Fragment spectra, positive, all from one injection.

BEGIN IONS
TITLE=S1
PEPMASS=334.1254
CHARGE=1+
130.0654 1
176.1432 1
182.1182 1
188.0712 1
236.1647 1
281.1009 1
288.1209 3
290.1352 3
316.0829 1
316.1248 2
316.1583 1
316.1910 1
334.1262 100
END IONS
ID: C15H21NNaO6+; most likely C15H21NO6 as [M+Na]+. No structure assigned. (p = 0.77). RT = 3.4 min.
Candidates for C15H21NO6 [M+Na]+, with the chance of each: Domoic acid, CC(=CC=CC(C)C(=O)O)C1CNC(C(=O)O)C1CC(=O)O, p=0.39; Isodomoic acid B, CC(=CCC=C(C)C1CNC(C(=O)O)C1CC(=O)O)C(=O)O, p=0.05; other, p=0.56
Peaks: 334.1262: C15H21NNaO6+ precursor; 290.1352: C14H21NNaO4+; 288.1209: C14H19NNaO4+; 281.1009: C14H17O6+; 188.0712: C11H10NO2+; 182.1182: C10H16NO2+; 176.1432: C12H18N+; 130.0654: C9H8N+

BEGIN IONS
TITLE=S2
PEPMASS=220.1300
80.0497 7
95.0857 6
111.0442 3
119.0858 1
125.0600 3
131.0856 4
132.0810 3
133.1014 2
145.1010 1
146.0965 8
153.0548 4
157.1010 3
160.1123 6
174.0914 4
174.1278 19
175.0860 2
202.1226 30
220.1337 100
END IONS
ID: By mass alone: 146.0965 C10H12N+, 125.0600 C7H9O2+, 111.0442 C6H7O2+, 95.0857 C7H11+, 80.0497 C5H6N+. Formula: undetermined. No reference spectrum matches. RT = 3.3 min

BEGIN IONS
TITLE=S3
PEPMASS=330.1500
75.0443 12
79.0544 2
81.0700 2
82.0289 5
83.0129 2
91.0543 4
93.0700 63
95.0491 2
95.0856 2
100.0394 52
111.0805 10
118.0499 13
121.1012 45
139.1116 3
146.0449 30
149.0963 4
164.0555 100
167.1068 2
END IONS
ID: By mass alone: 146.0449 C5H8NO4+, 121.1012 C9H13+, 118.0499 C4H8NO3+, 111.0805 C7H11O+, 100.0394 C4H6NO2+, 93.0700 C7H9+, 82.0289 C4H4NO+, 75.0443 C3H7O2+. Formula: undetermined. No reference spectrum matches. RT = 3.4 min

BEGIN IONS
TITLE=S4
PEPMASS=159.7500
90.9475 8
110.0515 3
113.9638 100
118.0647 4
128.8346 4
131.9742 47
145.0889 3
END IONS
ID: Reads as inorganic or metal-containing ion. (p = 0.80). RT = 3.3 min

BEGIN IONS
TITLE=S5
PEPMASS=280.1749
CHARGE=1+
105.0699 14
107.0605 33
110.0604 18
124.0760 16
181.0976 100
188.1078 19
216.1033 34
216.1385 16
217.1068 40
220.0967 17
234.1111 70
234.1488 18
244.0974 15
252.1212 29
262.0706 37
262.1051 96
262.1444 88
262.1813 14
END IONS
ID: By mass alone: 124.0760 C7H10NO+, 110.0604 C6H8NO+, 105.0699 C8H9+. Formula: undetermined. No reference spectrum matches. RT = 3.5 min

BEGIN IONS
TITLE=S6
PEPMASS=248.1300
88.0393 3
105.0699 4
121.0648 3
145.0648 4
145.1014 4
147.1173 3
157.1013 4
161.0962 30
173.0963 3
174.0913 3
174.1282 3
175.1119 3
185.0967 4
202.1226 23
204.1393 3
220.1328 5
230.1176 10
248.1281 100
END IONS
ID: C14H18NO3+; most likely C14H17NO3 as [M+H]+. No structure assigned. (p = 0.79). RT = 3.3 min.
Peaks: 248.1281: C14H18NO3+ precursor; 230.1176: C14H16NO2+; 220.1328: C13H18NO2+; 204.1393: C13H18NO+; 202.1226: C13H16NO+; 185.0967: C13H13O+; 175.1119: C12H15O+; 174.1282: C12H16N+; 174.0913: C11H12NO+; 173.0963: C12H13O+; 161.0962: C11H13O+; 157.1013: C12H13+; 147.1173: C11H15+; 145.0648: C10H9O+; 121.0648: C8H9O+; 105.0699: C8H9+; 88.0393: C3H6NO2+

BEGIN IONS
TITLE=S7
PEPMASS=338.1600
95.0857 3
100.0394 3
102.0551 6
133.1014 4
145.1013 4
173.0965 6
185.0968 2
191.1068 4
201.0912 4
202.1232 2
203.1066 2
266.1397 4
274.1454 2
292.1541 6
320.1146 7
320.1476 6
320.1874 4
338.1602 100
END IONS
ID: Ion formula C17H24NO6+; adduct and structure open. (p = 0.99). RT = 3.4 min.
Peaks: 338.1602: C17H24NO6+ precursor; 292.1541: C16H22NO4+; 266.1397: C14H20NO4+; 203.1066: C13H15O2+; 202.1232: C13H16NO+; 201.0912: C13H13O2+; 191.1068: C12H15O2+; 185.0968: C13H13O+; 173.0965: C12H13O+; 133.1014: C10H13+; 102.0551: C4H8NO2+; 100.0394: C4H6NO2+; 95.0857: C7H11+

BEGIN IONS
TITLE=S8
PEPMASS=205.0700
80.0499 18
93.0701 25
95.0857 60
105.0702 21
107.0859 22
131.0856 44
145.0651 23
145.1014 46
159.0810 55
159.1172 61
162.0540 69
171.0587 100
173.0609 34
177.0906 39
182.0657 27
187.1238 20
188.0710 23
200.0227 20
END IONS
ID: By mass alone: 131.0856 C10H11+, 107.0859 C8H11+, 105.0702 C8H9+, 93.0701 C7H9+, 80.0499 C5H6N+. Formula: undetermined. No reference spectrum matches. RT = 3.3 min

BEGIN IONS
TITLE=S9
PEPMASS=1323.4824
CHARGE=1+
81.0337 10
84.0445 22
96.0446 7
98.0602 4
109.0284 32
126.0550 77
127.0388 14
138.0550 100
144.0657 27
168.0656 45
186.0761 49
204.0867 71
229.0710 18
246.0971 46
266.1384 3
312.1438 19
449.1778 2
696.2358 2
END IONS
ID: By mass alone: 168.0656 C8H10NO3+, 144.0657 C6H10NO3+, 138.0550 C7H8NO2+, 127.0388 C6H7O3+, 126.0550 C6H8NO2+, 109.0284 C6H5O2+, 96.0446 C5H6NO+, 84.0445 C4H6NO+, 81.0337 C5H5O+. Formula: undetermined. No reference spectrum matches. RT = 3.3 min

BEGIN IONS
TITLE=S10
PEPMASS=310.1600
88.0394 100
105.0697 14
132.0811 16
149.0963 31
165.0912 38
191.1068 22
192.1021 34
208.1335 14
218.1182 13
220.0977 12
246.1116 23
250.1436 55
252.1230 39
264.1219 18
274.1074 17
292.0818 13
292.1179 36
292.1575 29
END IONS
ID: Likely calcium adduct ion: CaC11H30N2O3S+. (p = 0.53). RT = 3.3 min

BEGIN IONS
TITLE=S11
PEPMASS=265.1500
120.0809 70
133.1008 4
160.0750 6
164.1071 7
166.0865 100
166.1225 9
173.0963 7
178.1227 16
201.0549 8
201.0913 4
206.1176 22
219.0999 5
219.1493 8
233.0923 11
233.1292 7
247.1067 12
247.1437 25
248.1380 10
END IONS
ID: By mass alone: 120.0809 C8H10N+. Formula: undetermined. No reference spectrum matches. RT = 3.3 min

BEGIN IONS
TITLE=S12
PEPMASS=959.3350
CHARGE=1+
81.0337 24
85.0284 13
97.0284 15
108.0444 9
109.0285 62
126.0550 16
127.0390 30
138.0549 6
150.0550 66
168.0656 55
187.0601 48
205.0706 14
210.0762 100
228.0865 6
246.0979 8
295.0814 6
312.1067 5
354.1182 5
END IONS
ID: By mass alone: 168.0656 C8H10NO3+, 138.0549 C7H8NO2+, 127.0390 C6H7O3+, 126.0550 C6H8NO2+, 109.0285 C6H5O2+, 108.0444 C6H6NO+, 97.0284 C5H5O2+, 85.0284 C4H5O2+, 81.0337 C5H5O+. Formula: undetermined. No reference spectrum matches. RT = 3.6 min

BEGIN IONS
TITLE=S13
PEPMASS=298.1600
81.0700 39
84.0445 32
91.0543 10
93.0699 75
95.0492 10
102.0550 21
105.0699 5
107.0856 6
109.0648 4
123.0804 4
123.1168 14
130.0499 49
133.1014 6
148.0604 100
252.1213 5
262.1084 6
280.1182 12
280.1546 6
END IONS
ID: By mass alone: 133.1014 C10H13+, 123.1168 C9H15+, 107.0856 C8H11+, 102.0550 C4H8NO2+, 95.0492 C6H7O+, 93.0699 C7H9+, 91.0543 C7H7+, 84.0445 C4H6NO+, 81.0700 C6H9+. Formula: undetermined. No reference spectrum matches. RT = 3.6 min

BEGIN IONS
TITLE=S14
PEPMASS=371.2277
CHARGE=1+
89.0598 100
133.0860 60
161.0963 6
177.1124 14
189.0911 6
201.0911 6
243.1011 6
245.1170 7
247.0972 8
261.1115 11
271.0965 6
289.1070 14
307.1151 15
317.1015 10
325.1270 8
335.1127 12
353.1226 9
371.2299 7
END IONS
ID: Tentative composition C16H35O9+. (p = 0.60). RT = 3.6 min.
Peaks: 371.2299: C16H35O9+ precursor; 201.0911: C13H13O2+; 189.0911: C12H13O2+; 177.1124: C8H17O4+; 161.0963: C11H13O+; 133.0860: C6H13O3+; 89.0598: C4H9O2+

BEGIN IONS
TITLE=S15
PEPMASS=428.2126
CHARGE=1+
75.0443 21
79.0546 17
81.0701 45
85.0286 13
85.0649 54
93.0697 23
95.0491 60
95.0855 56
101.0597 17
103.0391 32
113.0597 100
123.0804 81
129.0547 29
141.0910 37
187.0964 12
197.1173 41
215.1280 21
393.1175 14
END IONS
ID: Candidate ion formulas, none certain: C17H34NO11+ 0.86. Top candidate: [M+NH4]+ of C17H30O11. Under C17H34NO11+: main product ions: 215.1280 C11H19O4+, 197.1173 C11H17O3+, 187.0964 C9H15O4+, 141.0910 C8H13O2+, 129.0547 C6H9O3+, 123.0804 C8H11O+, 113.0597 C6H9O2+, 103.0391 C4H7O3+, 101.0597 C5H9O2+, 95.0855 C7H11+, 95.0491 C6H7O+, 93.0697 C7H9+, 85.0649 C5H9O+, 85.0286 C4H5O2+, 81.0701 C6H9+, 79.0546 C6H7+, 75.0443 C3H7O2+. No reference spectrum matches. RT = 3.5 min

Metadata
Source given for the study: environmental samples
Mass spectrometer: Q Exactive
Method: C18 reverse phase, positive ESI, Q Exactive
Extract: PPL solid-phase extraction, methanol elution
Latitude and longitude as deposited: 34.85 N, 121.56 W
Material: seawater dissolved organic matter
Title: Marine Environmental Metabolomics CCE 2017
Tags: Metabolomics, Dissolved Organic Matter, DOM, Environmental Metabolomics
